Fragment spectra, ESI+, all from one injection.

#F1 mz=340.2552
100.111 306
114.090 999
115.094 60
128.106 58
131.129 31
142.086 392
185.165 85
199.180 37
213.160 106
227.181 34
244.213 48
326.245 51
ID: Candidate ion formulas, none certain: C18H34N3O3+, score 0.15. Fragments with one fitting formula: 100.111 C6H14N+. It comes off at 5.2 min.

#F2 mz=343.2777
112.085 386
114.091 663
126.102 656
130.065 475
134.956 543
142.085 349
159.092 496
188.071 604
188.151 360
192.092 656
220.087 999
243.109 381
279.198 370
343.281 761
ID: No annotation. It comes off at 4.4 min.

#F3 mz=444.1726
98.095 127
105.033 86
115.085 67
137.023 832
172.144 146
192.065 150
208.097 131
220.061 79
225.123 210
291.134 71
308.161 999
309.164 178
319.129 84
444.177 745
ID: [M+H]+ of C22H25N3O7, probably Photobactin, CC1OC(c2cccc(O)c2O)=NC1C(=O)NCCCCNC(=O)c1cccc(O)c1O. Likely class: Benzene and substituted derivatives. It comes off at 7.0 min.
Candidates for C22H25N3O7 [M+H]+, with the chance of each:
Photobactin, CC1OC(c2cccc(O)c2O)=NC1C(=O)NCCCCNC(=O)c1cccc(O)c1O: 75%
other: 25%
Assigned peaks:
m/z 444.177 C22H26N3O7+ (precursor)
m/z 225.123 C11H17N2O3+ (*NCCCCNC(=O)c1cccc(O)c1O)
m/z 220.061 C11H10NO4+ (*C(=O)C1N=C(c2cccc(O)c2O)OC1C)
m/z 208.097 C11H14NO3+ (*CCCCNC(=O)c1cccc(O)c1O)
m/z 192.065 C10H10NO3+
m/z 172.144 C8H18N3O+
m/z 137.023 C7H5O3+ (*C(=O)c1cccc(O)c1O)
m/z 115.085 C5H11N2O+
m/z 105.033 C7H5O+ benzoyl
m/z 98.095 C6H12N+

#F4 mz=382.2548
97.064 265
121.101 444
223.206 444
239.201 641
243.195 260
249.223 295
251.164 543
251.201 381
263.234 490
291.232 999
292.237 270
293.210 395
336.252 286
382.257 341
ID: Ion formula probably C21H36NO5+. It comes off at 7.8 min.
Assigned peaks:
m/z 382.257 C21H36NO5+ (precursor)
m/z 336.252 C20H34NO3+ (loss of CH2O2)
m/z 293.210 C18H29O3+ (loss of C3H7NO2)
m/z 291.232 C19H31O2+ (loss of C2H5NO3)
m/z 263.234 C18H31O+ (loss of C3H5NO4)
m/z 251.201 C16H27O2+ (loss of C5H9NO3)
m/z 251.164 C15H23O3+ (loss of C6H13NO2)
m/z 243.195 C14H27O3+ (loss of C7H9NO2)
m/z 239.201 C15H27O2+ (loss of C6H9NO3)
m/z 223.206 C15H27O+ (loss of C6H9NO4)
m/z 121.101 C9H13+
m/z 97.064 C6H9O+

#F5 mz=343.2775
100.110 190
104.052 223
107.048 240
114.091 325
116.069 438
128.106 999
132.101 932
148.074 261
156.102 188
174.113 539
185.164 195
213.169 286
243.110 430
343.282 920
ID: Fragments with one fitting formula: 116.069 C5H10NO2+, 100.110 C6H14N+. It comes off at 4.2 min.

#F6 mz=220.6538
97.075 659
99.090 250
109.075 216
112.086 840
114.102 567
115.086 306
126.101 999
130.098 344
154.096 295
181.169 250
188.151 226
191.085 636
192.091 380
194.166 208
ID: No confident match or formula. It comes off at 4.5 min.

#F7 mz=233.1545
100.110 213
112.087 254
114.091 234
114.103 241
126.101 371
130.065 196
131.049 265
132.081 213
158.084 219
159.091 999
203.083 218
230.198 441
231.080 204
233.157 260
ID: No confident match or formula. It comes off at 4.4 min.

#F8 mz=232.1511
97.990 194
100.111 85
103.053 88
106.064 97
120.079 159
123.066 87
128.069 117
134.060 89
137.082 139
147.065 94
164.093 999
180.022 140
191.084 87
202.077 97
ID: Ion formula probably C12H18N5+. This scan alone may not settle the call. It comes off at 4.1 min.
Assigned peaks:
m/z 164.093 C7H10N5+ (loss of C5H8)
m/z 147.065 C7H7N4+ (loss of C5H11N)
m/z 137.082 C6H9N4+ (loss of C6H9N)
m/z 123.066 C5H7N4+ (loss of C7H11N)
m/z 120.079 C8H10N+ (loss of C4H8N4)
m/z 106.064 C7H8N+ (loss of C5H10N4)
m/z 103.053 C8H7+ (loss of C4H11N5)
m/z 100.111 C6H14N+ (loss of C6H4N4)

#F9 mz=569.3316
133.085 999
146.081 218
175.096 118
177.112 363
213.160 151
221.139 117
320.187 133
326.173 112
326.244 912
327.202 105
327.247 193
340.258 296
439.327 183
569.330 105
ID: Ion formula probably C31H45N4O6+. This ion alone may not settle the call. It comes off at 6.4 min.
Assigned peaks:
m/z 146.081 C6H12NO3+

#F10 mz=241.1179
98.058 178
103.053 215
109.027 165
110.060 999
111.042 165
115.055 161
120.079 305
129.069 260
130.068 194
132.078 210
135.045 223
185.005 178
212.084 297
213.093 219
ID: Candidate ion formulas, none certain: C11H17N2O4+, score 0.13. It comes off at 6.3 min.

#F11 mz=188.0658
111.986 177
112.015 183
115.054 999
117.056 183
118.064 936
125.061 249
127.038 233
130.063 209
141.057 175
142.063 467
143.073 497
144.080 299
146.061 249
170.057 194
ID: [M+Na]+ of C9H11NO2, probably Phenylalanine, NC(Cc1ccccc1)C(=O)O. This ion alone may not settle the call. It comes off at 4.4 min.
Assigned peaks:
m/z 170.057 C9H9NNaO+ (loss of H2O)
m/z 146.061 C9H8NO+ (loss of H3NaO)
m/z 142.063 C8H9NNa+ (loss of CH2O2)
m/z 115.054 C9H7+ (loss of H4NNaO2)

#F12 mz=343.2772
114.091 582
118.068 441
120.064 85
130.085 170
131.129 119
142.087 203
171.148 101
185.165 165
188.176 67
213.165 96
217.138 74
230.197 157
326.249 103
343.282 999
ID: Ion formula probably C16H35N6O2+. This scan alone may not settle the call. It comes off at 4.9 min.
Assigned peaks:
m/z 343.282 C16H35N6O2+ (precursor)
m/z 230.197 C10H24N5O+ (loss of C6H11NO)
m/z 217.138 C7H17N6O2+ (loss of C9H18)
m/z 188.176 C9H22N3O+ (loss of C7H13N3O)
m/z 185.165 C10H21N2O+ (loss of C6H14N4O)
m/z 171.148 C9H19N2O+ (loss of C7H16N4O)
m/z 142.087 C7H12NO2+
m/z 131.129 C5H15N4+
m/z 130.085 C6H12NO2+
m/z 114.091 C6H12NO+

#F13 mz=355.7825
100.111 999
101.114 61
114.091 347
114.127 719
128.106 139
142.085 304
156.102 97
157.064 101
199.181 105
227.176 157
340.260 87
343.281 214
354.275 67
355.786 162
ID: Fragments with one fitting formula: 114.127 C7H16N+, 100.111 C6H14N+. It comes off at 5.8 min.

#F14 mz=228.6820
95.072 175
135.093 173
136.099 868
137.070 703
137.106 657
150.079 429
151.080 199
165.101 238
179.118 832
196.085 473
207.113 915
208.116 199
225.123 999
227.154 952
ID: Not annotated. It comes off at 4.9 min.

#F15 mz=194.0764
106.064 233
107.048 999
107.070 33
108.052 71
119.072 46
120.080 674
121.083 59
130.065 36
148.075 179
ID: Candidate ion formulas, none certain: C8H11F3NO+, score 0.96. It comes off at 4.1 min.

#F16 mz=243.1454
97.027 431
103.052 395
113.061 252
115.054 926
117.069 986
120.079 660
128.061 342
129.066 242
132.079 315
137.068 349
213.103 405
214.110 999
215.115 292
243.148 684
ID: Candidate ion formulas, none certain: C15H19N2O+, score 0.13. It comes off at 7.7 min.

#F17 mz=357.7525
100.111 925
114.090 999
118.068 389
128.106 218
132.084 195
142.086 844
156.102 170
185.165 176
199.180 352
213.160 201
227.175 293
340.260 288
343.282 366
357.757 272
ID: Fragments with one fitting formula: 100.111 C6H14N+. It comes off at 5.2 min.

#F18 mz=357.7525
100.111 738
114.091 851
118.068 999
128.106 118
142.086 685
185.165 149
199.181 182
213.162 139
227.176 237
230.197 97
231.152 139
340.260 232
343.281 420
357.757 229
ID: Fragments with one fitting formula: 100.111 C6H14N+. It comes off at 5.2 min.

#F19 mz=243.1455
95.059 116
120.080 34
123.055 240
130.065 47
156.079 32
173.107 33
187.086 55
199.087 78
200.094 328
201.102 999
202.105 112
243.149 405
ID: Ion formula probably C15H19N2O+. This scan alone may not settle the call. It comes off at 7.5 min.
Assigned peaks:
m/z 243.149 C15H19N2O+ (precursor)
m/z 201.102 C12H13N2O+ (loss of C3H6)
m/z 199.087 C12H11N2O+ (loss of C3H8)
m/z 187.086 C11H11N2O+ (loss of C4H8)
m/z 130.065 C9H8N+ (loss of C6H11NO)
m/z 123.055 C6H7N2O+ (loss of C9H12)
m/z 95.059 C5H7N2+ (loss of C10H12O)

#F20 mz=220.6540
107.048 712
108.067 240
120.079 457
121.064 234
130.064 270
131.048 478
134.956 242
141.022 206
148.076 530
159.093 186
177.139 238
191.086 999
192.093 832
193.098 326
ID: Unassigned. It comes off at 4.4 min.

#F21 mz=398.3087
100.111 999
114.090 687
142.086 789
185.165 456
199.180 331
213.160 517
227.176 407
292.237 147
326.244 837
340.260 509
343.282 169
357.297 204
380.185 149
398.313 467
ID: Fragments with one fitting formula: 100.111 C6H14N+. It comes off at 5.9 min.

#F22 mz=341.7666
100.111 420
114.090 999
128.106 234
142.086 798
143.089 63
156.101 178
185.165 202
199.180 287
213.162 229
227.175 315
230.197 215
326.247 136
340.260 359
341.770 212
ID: Fragments with one fitting formula: 100.111 C6H14N+. It comes off at 5.1 min.

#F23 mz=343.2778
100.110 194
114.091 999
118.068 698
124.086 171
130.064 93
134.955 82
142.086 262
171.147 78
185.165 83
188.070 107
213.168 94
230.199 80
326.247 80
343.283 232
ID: Ion formula probably C16H35N6O2+. This scan alone may not settle the call. It comes off at 5.0 min.
Assigned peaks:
m/z 343.283 C16H35N6O2+ (precursor)
m/z 230.199 C10H24N5O+ (loss of C6H11NO)
m/z 213.168 C10H21N4O+ (loss of C6H14N2O)
m/z 188.070 C11H10NO2+ (loss of C5H25N5)
m/z 185.165 C10H21N2O+ (loss of C6H14N4O)
m/z 171.147 C9H19N2O+ (loss of C7H16N4O)
m/z 142.086 C7H12NO2+
m/z 130.064 C9H8N+
m/z 124.086 C6H10N3+
m/z 114.091 C6H12NO+
m/z 100.110 C6H14N+

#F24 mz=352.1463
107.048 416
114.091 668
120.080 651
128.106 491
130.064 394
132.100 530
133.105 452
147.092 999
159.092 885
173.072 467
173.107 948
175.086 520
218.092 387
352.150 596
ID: [M+H]+ of C16H21N3O6; best candidate, uncertain: Cc1cc2nc(C(N)=O)c(=O)n(CC(O)C(O)C(O)CO)c2cc1C. This scan alone may not settle the call. It comes off at 4.2 min.
Candidates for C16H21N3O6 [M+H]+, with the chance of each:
Cc1cc2nc(C(N)=O)c(=O)n(CC(O)C(O)C(O)CO)c2cc1C: 50%
Cc1ccc2nc(C(N)=O)c(=O)n(CC(O)C(O)C(O)CO)c2c1C: 7%
other: 43%
Assigned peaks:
m/z 352.150 C16H22N3O6+ (precursor)
m/z 218.092 C11H12N3O2+ (loss of C5H10O4)
m/z 175.086 C10H11N2O+ (loss of C6H11NO5)
m/z 173.107 C11H13N2+ (loss of C5H9NO6)
m/z 173.072 C10H9N2O+ (loss of C6H13NO5)
m/z 159.092 C10H11N2+ (loss of C6H11NO6)
m/z 147.092 C9H11N2+
m/z 132.100 C6H14NO2+
m/z 130.064 C9H8N+
m/z 128.106 C7H14NO+
m/z 120.080 C8H10N+
m/z 114.091 C6H12NO+
m/z 107.048 C7H7O+

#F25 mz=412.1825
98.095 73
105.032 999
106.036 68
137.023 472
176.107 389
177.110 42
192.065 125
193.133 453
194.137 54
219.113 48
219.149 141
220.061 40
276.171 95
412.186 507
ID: Ion C22H26N3O5+, likely [M+H]+ of C22H25N3O5; structure open. It comes off at 7.1 min.
Candidates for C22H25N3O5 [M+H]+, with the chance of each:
CC1OC(c2cccc(O)c2O)=NC1C(=O)NCCCCNC(=O)c1ccccc1 (in silico): 22%
other: 78%
Assigned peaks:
m/z 412.186 C22H26N3O5+ (precursor)
m/z 219.149 C13H19N2O+ (loss of C9H7NO4)
m/z 219.113 C12H15N2O2+ (loss of C10H11NO3)
m/z 193.133 C11H17N2O+
m/z 192.065 C10H10NO3+
m/z 176.107 C11H14NO+
m/z 137.023 C7H5O3+
m/z 105.032 C7H5O+
m/z 98.095 C6H12N+

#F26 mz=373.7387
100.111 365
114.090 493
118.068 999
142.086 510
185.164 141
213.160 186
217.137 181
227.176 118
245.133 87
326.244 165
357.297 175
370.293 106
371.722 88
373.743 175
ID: Fragments with one fitting formula: 100.111 C6H14N+. It comes off at 5.4 min.

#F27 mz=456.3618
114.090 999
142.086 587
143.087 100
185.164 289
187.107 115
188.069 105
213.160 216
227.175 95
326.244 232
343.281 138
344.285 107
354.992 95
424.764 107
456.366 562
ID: No annotation. It comes off at 5.0 min.

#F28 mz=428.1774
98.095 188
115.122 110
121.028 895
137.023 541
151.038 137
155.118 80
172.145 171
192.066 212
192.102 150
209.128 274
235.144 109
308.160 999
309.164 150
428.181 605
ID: Ion C22H26N3O6+, likely [M+H]+ of C22H25N3O6; structure open. Likely class: Benzene and substituted derivatives. It comes off at 7.7 min.
Candidates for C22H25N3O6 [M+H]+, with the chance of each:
CC1OC(c2cccc(O)c2O)=NC1C(=O)NCCCCNC(=O)c1ccccc1O (in silico): 20%
other: 80%
Assigned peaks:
m/z 428.181 C22H26N3O6+ (precursor)
m/z 235.144 C13H19N2O2+ (loss of C9H7NO4)
m/z 209.128 C11H17N2O2+
m/z 192.102 C11H14NO2+
m/z 192.066 C10H10NO3+
m/z 172.145 C8H18N3O+
m/z 155.118 C8H15N2O+
m/z 151.038 C8H7O3+
m/z 137.023 C7H5O3+
m/z 121.028 C7H5O2+
m/z 115.122 C6H15N2+
m/z 98.095 C6H12N+

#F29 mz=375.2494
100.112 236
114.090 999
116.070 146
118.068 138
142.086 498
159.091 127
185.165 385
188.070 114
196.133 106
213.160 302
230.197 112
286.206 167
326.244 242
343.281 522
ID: Fragments with one fitting formula: 116.070 C5H10NO2+, 100.112 C6H14N+. It comes off at 5.1 min.

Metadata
Species: Photorhabdus or Xenorhabdus
Instrument: impact
Preparation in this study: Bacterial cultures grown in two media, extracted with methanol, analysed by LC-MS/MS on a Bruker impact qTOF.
Sample: method: Bruker impact qTOF LC-MS/MS; extract: methanol; material: bacterial culture extract
Data set: PhotoXeno Thai screen
Accession: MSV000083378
